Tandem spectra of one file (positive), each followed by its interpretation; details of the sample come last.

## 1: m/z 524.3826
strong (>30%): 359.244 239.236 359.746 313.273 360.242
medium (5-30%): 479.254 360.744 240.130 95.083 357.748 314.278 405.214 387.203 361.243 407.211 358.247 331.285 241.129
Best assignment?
No annotation. Retention 757 s.

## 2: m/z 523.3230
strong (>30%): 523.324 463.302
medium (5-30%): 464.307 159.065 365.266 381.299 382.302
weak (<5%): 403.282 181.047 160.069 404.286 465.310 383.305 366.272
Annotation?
Losses from the precursor: C2H4O2 to 463.302. Tentatively 2,3-diacetyloxypropyl 12-acetyloxyoctadecanoate, CCCCCCC(CCCCCCCCCCC(=O)OCC(COC(C)=O)OC(C)=O)OC(C)=O or a related isomer (C27H48O8, [M+Na]+). Retention 807 s.
Possible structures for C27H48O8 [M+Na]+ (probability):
2,3-diacetyloxypropyl 12-acetyloxyoctadecanoate, CCCCCCC(CCCCCCCCCCC(=O)OCC(COC(C)=O)OC(C)=O)OC(C)=O (0.37)
1,3-diacetyloxypropan-2-yl 12-acetyloxyoctadecanoate, CCCCCCC(CCCCCCCCCCC(=O)OC(COC(C)=O)COC(C)=O)OC(C)=O (0.07)
CCCCCCCC(CCCCCCCCCC(=O)OCC(COC(C)=O)OC(C)=O)OC(C)=O (0.06)
2,3-diacetyloxypropyl 3-acetyloxyoctadecanoate, CCCCCCCCCCCCCCCC(CC(=O)OCC(COC(C)=O)OC(C)=O)OC(C)=O (0.03)
not listed (0.47)

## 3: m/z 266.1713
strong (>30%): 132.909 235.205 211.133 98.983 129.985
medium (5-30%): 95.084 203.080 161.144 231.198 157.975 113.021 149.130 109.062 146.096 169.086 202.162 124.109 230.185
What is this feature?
Ion formula probably C13H25NNaO3+. This ion alone may not settle the call. Some main peaks are unassigned, so the spectrum may be mixed. Retention 784 s.

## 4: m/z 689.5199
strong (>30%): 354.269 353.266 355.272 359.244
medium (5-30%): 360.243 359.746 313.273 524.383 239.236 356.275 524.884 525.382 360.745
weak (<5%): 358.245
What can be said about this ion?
Formula candidates: C37H74N2O7P+ (score 0.08, explains 81%). Retention 758 s.

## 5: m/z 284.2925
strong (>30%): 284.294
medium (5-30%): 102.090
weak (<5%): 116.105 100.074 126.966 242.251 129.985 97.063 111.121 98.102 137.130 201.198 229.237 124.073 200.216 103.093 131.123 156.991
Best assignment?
Ion formula probably C18H38NO+. Retention 797 s.
Possible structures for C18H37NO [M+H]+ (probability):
N,N-dimethylhexadecanamide, CCCCCCCCCCCCCCCC(=O)N(C)C (0.06)
Dodecanamide, N-hexyl-, CCCCCCCCCCCC(=O)NCCCCCC (0.06)
not listed (0.88)

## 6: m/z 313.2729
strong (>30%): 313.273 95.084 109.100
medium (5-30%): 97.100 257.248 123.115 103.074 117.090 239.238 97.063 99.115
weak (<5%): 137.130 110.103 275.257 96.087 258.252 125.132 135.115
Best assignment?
Probably MG 16:0, C19H38O4, as [M+H-H2O]+. Retention 755 s.

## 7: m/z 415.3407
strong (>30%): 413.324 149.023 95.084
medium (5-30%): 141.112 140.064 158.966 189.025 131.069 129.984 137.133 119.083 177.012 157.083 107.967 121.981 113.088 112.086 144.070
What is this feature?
Ion formula probably C24H47O5+. A better scan would help confirm this. Some main peaks are unassigned, so the spectrum may be mixed. Retention 794 s.

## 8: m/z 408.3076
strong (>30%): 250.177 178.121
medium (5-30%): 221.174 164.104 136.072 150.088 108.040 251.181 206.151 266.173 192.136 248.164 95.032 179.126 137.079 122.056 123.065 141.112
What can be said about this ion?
Formula candidates: C24H42NO4+ (score 0.83, explains 89%). If right, neutral C24H41NO4, [M+H]+. Under C24H42NO4+: assigned ions: 266.173 C15H24NO3+, 250.177 C15H24NO2+, 221.174 C11H25O4+, 206.151 C13H20NO+, 178.121 C11H16NO+, 164.104 C10H14NO+. Retention 785 s.

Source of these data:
Organism: Photorhabdus
Acquired on: impact
Preparation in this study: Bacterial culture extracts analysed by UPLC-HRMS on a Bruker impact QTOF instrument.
Data set: Xenorhabdus Photorhabdus GoetheUni
Tags: Xenorhabdus, Photorhabus
